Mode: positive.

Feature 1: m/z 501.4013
100.112 16 C6H14N+
170.154 35 C10H20NO+
198.149 63 C11H20NO2+
210.149 76 C12H20NO2+
242.176 15 C13H24NO3+
259.201 22
337.214 17
369.242 16
424.318 15 C23H42N3O4+ (loss of C3H11NO)
456.343 100 C24H46N3O5+ (loss of C2H7N)
Annotation: Best ion formula, uncertain: C26H53N4O5+. Estimated probability 0.52. Retention 7.3 min.

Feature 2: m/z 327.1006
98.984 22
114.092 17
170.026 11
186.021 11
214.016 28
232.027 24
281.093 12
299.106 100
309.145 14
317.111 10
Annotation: Reads as metal adduct ion. Estimated probability 0.53. Retention 2.8 min.

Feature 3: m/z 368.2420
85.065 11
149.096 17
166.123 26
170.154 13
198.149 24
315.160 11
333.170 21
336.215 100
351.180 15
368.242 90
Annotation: Losses from the precursor: CH4O to 336.215. Low-mass fragments fit 170.154 C10H20NO+, 166.123 C10H16NO+, 149.096 C10H13O+, 85.065 C5H9O+. No confident formula. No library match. Retention 6.8 min.

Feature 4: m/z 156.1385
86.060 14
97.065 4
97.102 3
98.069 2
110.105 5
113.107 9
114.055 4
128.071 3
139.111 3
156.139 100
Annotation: C9H18NO+; most likely C9H17NO as [M+H]+. No structure assigned. Retention 6.7 min.

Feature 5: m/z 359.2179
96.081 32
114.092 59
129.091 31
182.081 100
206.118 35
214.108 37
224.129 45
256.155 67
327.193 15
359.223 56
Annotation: Low-mass fragments fit 129.091 C7H13O2+, 114.092 C6H12NO+, 96.081 C6H10N+. Tentative formulas, best first: C17H31N2O6+ (score 0.45, explains 80%). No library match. Retention 5.3 min.

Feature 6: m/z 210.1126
81.070 72 C6H9+
96.081 34 C6H10N+
105.070 28 C8H9+
114.055 39 C5H8NO2+ (loss of C6H8O)
119.086 25 C9H11+ (loss of C2H5NO3)
121.101 27 C9H13+ (loss of C2H3NO3)
123.117 49 C9H15+ (loss of C2HNO3)
147.117 100
165.128 40
182.154 31
Annotation: Composition C11H16NO3+; not identified further. Estimated probability 0.97. Retention 6.4 min.

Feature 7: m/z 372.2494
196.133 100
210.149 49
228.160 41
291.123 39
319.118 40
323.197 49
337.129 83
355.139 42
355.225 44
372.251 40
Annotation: Best ion formula, uncertain: C18H34N3O5+. This ion alone may not settle the call. Retention 4.5 min.

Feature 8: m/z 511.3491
98.097 46 C6H12N+
112.112 13 C7H14N+
126.091 72 C7H12NO+
210.149 76 C12H20NO2+
228.159 13 C12H22NO3+
242.175 18 C13H24NO3+
256.202 11 C13H26N3O2+
271.202 23 C14H27N2O3+
337.212 31 C18H29N2O4+
369.239 100 C19H33N2O5+
Annotation: Best ion formula, uncertain: C26H47N4O6+. Estimated probability 0.88. Retention 6.0 min.

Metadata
Source given for the study: environmental samples
Instrument: Q Exactive
Run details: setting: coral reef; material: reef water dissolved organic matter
Title: Moorea2021 Diel PearlJam Recharge
Accession: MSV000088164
